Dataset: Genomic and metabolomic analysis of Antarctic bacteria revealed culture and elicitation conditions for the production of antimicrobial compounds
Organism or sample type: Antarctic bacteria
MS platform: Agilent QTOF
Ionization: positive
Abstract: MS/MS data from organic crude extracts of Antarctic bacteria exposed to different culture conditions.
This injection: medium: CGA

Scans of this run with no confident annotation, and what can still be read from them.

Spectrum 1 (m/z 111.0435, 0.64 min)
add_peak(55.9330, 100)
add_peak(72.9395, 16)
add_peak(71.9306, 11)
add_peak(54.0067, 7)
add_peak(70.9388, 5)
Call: Tentative composition C6H7O2+. This ion alone may not settle the call. Some main peaks are unassigned, so the spectrum may be mixed.

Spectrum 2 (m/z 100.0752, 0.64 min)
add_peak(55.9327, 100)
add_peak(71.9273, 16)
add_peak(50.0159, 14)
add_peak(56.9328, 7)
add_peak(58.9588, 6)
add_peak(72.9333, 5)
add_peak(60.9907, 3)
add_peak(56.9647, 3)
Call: Tentative composition C5H10NO+. Some main peaks are unassigned, so the spectrum may be mixed.

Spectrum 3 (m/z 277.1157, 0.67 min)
add_peak(107.0477, 100) (C7H7O+ loss of C7H10N2O3)
add_peak(77.0365, 73)
add_peak(68.0482, 49) (C4H6N+)
add_peak(51.0231, 39) (C4H3+)
add_peak(91.0532, 36) (C7H7+ loss of C7H10N2O4)
add_peak(115.0516, 32)
add_peak(146.0565, 25)
add_peak(65.0377, 24) (C5H5+)
add_peak(120.0387, 18)
add_peak(55.0189, 18) (C3H3O+)
add_peak(78.0395, 17)
add_peak(90.0414, 16)
add_peak(86.0593, 14) (C4H8NO+ loss of C10H9NO3)
add_peak(79.0511, 13)
add_peak(80.0536, 13)
add_peak(104.0474, 12)
add_peak(60.9857, 12)
add_peak(117.0632, 12)
add_peak(56.0506, 12) (C3H6N+)
add_peak(53.0408, 11)
add_peak(65.9627, 11)
add_peak(128.0429, 10)
Call: Tentatively cyclo(3-Hydroxy-Pro-Tyr), O=C1NC(Cc2ccc(O)cc2)C(=O)N2CC(O)CC12 or a related isomer (C14H16N2O4, [M+H]+). Estimated probability 0.56.
Ranked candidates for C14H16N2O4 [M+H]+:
  cyclo(3-Hydroxy-Pro-Tyr), O=C1NC(Cc2ccc(O)cc2)C(=O)N2CC(O)CC12 (0.56)
  not listed (0.44)

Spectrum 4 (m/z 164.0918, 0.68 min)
add_peak(66.0198, 100)
add_peak(65.0112, 34)
add_peak(54.0206, 23)
add_peak(93.0330, 21)
add_peak(79.0269, 19)
add_peak(53.0250, 16)
add_peak(51.0206, 14)
add_peak(77.0134, 14) (C4HN2+ loss of C3H9N3)
add_peak(64.0278, 13)
add_peak(65.0362, 13)
add_peak(105.0294, 11)
add_peak(52.0160, 10)
add_peak(68.0222, 9)
add_peak(108.0425, 9)
add_peak(80.9751, 8)
add_peak(67.0294, 8) (C3H3N2+ loss of C4H7N3)
add_peak(67.0224, 7)
add_peak(53.0129, 7) (C2HN2+ loss of C5H9N3)
add_peak(91.0503, 7)
add_peak(55.0270, 6)
add_peak(80.0245, 6) (C3H2N3+ loss of C4H8N2)
add_peak(56.0458, 6)
Call: Tentatively 6-dimethylaminopurine, CN(C)c1ncnc2nc[nH]c12 (C7H9N5, [M+H]+). This scan alone may not settle the call. Estimated probability 0.51.
Ranked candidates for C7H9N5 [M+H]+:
  6-dimethylaminopurine, CN(C)c1ncnc2nc[nH]c12 (0.51)
  N,N-dimethylpurin-4-amine, CN(C)C12N=CN=CC1=NC=N2 (0.03)
  not listed (0.46)

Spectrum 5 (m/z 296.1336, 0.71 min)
add_peak(121.0493, 100)
add_peak(120.0411, 87)
add_peak(77.0383, 63) (C6H5+)
add_peak(94.0396, 61) (C4H4N3+)
add_peak(164.0880, 46)
add_peak(71.0601, 44) (C3H7N2+)
add_peak(81.0459, 41) (C4H5N2+)
add_peak(108.0415, 38)
add_peak(95.0589, 38) (C5H7N2+)
add_peak(57.0330, 35) (C3H5O+)
add_peak(122.0553, 28)
add_peak(93.0332, 25) (C6H5O+)
add_peak(133.0486, 24) (C5H9O4+ from *C1OC(CO)C(O)C1O)
add_peak(55.0182, 22) (C3H3O+)
add_peak(163.0541, 21)
add_peak(95.0444, 20)
add_peak(135.0876, 17)
add_peak(123.0418, 16)
add_peak(84.0785, 15)
add_peak(55.0536, 15) (C4H7+)
add_peak(148.0587, 14)
add_peak(79.0281, 13) (C4H3N2+)
Call: [M+H]+ of C12H17N5O4, probably N6,N6-Dimethyladenosine, CN(C)c1ncnc2c1ncn2C1OC(CO)C(O)C1O. Estimated probability 0.77.
Ranked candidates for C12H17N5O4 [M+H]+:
  N6,N6-Dimethyladenosine, CN(C)c1ncnc2c1ncn2C1OC(CO)C(O)C1O (0.77)
  not listed (0.23)

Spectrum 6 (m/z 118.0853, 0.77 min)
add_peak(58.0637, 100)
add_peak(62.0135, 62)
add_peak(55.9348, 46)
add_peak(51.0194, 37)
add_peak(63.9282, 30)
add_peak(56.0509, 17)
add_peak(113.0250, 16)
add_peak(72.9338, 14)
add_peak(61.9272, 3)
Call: Composition C5H12NO2+; not identified further. This scan alone may not settle the call. Some main peaks are unassigned, so the spectrum may be mixed.

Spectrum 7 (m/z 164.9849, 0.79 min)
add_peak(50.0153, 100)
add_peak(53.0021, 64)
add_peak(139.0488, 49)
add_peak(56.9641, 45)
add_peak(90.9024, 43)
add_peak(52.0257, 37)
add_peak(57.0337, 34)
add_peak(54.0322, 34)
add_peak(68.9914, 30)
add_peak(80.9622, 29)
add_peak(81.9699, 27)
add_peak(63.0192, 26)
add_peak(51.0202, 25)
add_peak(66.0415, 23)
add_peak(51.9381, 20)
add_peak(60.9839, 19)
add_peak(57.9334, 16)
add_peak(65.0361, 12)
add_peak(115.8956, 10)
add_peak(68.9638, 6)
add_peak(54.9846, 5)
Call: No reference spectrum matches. No formula scored well. By mass alone: 57.0337 C3H5O+.

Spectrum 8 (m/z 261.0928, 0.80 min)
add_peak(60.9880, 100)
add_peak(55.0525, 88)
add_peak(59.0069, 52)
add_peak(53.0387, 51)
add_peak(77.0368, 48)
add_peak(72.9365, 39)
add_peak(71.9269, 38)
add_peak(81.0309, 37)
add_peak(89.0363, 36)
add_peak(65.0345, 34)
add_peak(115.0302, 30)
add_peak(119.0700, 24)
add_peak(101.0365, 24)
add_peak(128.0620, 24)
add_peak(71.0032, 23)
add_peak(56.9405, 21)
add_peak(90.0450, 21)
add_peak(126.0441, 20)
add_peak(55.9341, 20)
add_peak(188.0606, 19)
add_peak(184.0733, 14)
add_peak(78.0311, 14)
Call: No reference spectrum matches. No formula scored well. Mass differences fit C6H12O6 to 81.0309. By mass alone: 119.0700 C5H11O3+, 55.0525 C4H7+, 53.0387 C4H5+.
